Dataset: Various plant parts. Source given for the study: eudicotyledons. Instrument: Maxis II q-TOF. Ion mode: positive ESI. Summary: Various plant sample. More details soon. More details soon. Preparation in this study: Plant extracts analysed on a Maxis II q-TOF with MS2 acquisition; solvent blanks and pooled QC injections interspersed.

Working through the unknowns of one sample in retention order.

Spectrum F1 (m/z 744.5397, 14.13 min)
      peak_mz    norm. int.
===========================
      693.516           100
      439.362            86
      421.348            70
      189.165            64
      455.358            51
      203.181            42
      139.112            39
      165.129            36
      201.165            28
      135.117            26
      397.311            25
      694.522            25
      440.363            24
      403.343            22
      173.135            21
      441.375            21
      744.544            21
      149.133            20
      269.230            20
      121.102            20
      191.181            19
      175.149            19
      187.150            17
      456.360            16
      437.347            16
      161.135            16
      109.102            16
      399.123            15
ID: Ion formula probably C44H74NO8+. Confidence 0.57.
Assigned peaks: 109.102 C8H13+ | 139.112 C9H15O+ | 189.165 C14H21+ | 191.181 C14H23+ | 201.165 C15H21+ | 203.181 C15H23+ | 397.311 C27H41O2+ | 403.343 C23H47O5+ | 437.347 C23H49O7+ | 441.375 C30H49O2+ | 744.544 C44H74NO8+ precursor

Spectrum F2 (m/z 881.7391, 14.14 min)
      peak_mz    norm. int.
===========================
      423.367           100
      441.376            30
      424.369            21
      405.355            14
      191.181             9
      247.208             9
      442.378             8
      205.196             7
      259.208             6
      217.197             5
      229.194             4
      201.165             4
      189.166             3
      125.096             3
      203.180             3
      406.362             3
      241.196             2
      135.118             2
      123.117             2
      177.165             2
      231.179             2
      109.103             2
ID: Ion formula probably C60H97O4+. Some main peaks are unassigned, so the spectrum may be mixed.

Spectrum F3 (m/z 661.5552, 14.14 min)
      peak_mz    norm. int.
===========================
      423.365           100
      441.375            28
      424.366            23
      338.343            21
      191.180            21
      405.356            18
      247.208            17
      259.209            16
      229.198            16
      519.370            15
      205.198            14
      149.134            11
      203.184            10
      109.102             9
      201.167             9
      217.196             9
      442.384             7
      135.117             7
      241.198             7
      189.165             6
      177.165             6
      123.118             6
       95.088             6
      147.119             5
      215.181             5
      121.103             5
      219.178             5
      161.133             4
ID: Low-mass fragments fit 109.102 C8H13+. No formula scored well. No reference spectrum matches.

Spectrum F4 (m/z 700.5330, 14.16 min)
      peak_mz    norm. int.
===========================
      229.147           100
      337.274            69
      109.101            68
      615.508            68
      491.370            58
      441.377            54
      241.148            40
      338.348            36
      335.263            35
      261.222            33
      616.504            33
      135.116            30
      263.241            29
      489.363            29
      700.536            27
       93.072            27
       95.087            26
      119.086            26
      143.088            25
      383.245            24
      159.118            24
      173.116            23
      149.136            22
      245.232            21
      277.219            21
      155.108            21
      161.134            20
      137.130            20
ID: Low-mass fragments fit 155.108 C9H15O2+, 95.087 C7H11+. No formula scored well. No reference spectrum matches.

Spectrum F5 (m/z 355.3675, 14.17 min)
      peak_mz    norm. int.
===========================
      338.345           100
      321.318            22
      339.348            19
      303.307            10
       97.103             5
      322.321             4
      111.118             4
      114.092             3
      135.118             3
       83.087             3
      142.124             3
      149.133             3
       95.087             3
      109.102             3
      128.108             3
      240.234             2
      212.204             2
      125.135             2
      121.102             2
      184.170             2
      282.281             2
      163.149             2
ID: Ion formula C22H47N2O+; adduct and structure open. Another ion of the same compound would help confirm this.

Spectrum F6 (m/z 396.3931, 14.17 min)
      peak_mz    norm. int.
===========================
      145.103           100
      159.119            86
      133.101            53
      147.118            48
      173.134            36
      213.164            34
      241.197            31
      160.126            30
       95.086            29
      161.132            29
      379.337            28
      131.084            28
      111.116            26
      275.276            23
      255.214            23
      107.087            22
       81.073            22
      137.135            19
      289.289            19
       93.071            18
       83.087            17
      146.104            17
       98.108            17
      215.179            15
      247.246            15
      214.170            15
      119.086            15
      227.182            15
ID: Low-mass fragments fit 111.116 C8H15+, 107.087 C8H11+, 93.071 C7H9+, 83.087 C6H11+. No formula scored well. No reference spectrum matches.

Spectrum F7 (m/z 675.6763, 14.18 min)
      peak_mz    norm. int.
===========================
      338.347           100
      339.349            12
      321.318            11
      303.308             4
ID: Ion formula C44H87N2O2+; adduct and structure open. Another ion of the same compound would help confirm this. Some main peaks are unassigned, so the spectrum may be mixed.

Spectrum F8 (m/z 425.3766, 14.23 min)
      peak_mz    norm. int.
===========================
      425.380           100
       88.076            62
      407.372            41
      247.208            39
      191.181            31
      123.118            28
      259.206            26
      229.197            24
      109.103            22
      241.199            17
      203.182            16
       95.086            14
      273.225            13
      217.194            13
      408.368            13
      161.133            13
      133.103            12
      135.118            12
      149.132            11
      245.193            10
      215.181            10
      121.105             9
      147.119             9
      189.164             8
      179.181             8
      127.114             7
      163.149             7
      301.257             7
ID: Ion formula C30H49O+; adduct and structure open.

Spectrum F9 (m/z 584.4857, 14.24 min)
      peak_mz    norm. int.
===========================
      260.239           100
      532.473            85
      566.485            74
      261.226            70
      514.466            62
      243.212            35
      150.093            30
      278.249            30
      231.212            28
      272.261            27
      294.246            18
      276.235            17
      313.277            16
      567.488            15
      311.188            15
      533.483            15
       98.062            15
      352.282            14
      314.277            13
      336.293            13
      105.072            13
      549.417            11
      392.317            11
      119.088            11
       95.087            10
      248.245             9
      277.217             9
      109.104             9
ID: C34H66NO6+; most likely C34H65NO6 as [M+H]+. No structure assigned.

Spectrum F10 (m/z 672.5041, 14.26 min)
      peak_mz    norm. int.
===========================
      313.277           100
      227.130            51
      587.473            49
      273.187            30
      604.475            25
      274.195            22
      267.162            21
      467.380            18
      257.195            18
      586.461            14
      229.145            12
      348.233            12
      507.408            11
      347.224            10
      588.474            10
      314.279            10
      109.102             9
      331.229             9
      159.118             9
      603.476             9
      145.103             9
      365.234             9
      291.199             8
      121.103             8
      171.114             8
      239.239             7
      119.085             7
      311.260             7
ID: Low-mass fragments fit 109.102 C8H13+. No formula scored well. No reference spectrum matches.

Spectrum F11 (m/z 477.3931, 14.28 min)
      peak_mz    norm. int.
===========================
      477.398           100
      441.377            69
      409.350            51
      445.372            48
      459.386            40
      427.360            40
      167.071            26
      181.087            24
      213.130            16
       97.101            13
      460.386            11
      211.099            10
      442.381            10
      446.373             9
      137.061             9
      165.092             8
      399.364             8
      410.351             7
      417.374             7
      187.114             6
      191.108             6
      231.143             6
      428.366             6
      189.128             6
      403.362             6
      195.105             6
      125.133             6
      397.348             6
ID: C30H53O4+; most likely C30H52O4 as [M+H]+. No structure assigned. Confidence 0.90.
Assigned peaks: 97.101 C7H13+ | 125.133 C9H17+ | 137.061 C8H9O2+ | 165.092 C10H13O2+ | 167.071 C9H11O3+ | 181.087 C10H13O3+ | 189.128 C13H17O+ | 191.108 C12H15O2+ | 397.348 C28H45O+ | 399.364 C28H47O+ | 409.350 C29H45O+ | 417.374 C28H49O2+ | 427.360 C29H47O2+ | 445.372 C29H49O3+ | 459.386 C30H51O3+ | 477.398 C30H53O4+ precursor

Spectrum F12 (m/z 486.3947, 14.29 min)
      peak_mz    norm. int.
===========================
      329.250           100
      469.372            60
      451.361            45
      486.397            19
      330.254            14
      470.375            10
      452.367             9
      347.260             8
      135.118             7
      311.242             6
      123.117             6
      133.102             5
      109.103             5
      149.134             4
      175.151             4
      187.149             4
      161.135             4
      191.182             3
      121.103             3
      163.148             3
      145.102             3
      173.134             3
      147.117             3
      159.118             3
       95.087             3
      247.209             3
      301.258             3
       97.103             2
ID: C31H52NO3+; most likely C31H48O3 as [M+NH4]+. No structure assigned. Confidence 0.89.
Assigned peaks: 109.103 C8H13+ | 329.250 C22H33O2+ | 347.260 C22H35O3+ | 451.361 C31H47O2+ | 469.372 C31H49O3+ | 486.397 C31H52NO3+ precursor

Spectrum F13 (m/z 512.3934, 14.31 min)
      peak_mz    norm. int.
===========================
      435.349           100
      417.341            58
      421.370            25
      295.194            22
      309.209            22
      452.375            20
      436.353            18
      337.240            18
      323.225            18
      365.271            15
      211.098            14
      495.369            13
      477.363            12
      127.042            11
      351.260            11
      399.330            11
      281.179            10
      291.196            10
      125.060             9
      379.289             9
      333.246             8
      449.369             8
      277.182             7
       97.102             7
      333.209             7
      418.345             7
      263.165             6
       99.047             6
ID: Ion formula probably C29H54NO6+. Confidence 0.87.
Assigned peaks: 97.102 C7H13+ | 125.060 C7H9O2+ | 211.098 C11H15O4+ | 263.165 C16H23O3+ | 309.209 C18H29O4+ | 337.240 C20H33O4+ | 365.271 C22H37O4+ | 421.370 C27H49O3+ | 435.349 C27H47O4+ | 452.375 C27H50NO4+ | 495.369 C29H51O6+

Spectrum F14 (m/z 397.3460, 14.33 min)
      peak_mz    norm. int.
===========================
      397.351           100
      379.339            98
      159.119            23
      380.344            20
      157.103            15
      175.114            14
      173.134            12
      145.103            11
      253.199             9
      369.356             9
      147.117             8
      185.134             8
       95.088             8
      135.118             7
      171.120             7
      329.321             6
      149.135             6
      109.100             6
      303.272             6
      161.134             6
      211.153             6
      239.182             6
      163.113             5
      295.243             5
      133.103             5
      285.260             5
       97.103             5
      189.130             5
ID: Ion formula C28H45O+; adduct and structure open. This scan alone may not settle the call. Confidence 0.92.
Chance of each structure for C28H44O [M+H]+: Ergosterol, CC(C)C(C)C=CC(C)C1CCC2C3=CC=C4CC(O)CCC4(C)C3CCC21C 8% | CC1=C(C=CC2=CCCC3(C)C2CCC3C(C)C=CC(C)C(C)C)CC(O)CC1 7% | CC(C)C(C)C=CC(C)C1CCC2C3=CCC4CCCC(=O)C4(C)C3CCC21C 6% | CC(C)=C(C)CCC(C)C1CCC2C3=CC=C4CCCC(O)C4(C)C3CCC21C 4% | something else 75%
Assigned peaks: 97.103 C7H13+ | 109.100 C8H13+ | 163.113 C11H15O+ | 285.260 C21H33+ | 295.243 C22H31+ | 329.321 C24H41+ | 379.339 C28H43+

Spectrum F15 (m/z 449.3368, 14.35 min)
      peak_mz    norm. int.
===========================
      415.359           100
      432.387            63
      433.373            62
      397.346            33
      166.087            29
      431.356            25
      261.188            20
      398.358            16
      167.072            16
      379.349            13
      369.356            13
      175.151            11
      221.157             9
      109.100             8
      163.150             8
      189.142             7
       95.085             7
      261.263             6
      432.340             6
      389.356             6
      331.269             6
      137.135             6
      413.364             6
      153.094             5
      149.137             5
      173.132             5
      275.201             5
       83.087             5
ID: Ion formula probably C29H46NaO2+. Another ion of the same compound would help confirm this. Some main peaks are unassigned, so the spectrum may be mixed.

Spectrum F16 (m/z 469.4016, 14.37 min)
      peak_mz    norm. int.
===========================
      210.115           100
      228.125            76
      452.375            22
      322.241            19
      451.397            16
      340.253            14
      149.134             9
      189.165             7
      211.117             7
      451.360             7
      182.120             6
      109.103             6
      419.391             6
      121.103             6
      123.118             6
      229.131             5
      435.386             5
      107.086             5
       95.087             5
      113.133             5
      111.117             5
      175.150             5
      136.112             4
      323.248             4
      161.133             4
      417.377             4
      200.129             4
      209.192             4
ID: Neutral losses: NH3 to 452.375. Low-mass fragments fit 109.103 C8H13+, 107.086 C8H11+, 95.087 C7H11+. No formula scored well. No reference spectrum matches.

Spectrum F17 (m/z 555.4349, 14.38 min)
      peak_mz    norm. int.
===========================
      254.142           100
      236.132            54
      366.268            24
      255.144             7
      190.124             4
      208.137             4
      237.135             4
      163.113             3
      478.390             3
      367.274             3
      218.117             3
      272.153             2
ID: Ion formula probably C31H59N2O6+. Confidence 0.57.
Assigned peaks: 190.124 C12H16NO+

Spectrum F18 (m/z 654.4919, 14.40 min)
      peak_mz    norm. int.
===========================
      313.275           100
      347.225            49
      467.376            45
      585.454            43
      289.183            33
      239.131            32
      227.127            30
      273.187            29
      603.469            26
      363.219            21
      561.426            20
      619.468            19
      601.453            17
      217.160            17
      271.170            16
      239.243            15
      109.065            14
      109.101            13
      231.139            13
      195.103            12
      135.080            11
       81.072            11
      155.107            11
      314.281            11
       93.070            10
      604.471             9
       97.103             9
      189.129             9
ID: Low-mass fragments fit 109.101 C8H13+. No formula scored well. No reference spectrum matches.

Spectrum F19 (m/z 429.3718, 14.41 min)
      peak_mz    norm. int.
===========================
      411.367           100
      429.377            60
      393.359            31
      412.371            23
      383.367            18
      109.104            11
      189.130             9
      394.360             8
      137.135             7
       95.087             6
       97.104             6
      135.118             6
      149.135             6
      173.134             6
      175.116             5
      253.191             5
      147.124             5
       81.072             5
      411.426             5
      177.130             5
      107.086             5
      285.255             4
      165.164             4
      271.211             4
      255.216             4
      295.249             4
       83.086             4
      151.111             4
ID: Ion formula probably C29H49O2+.
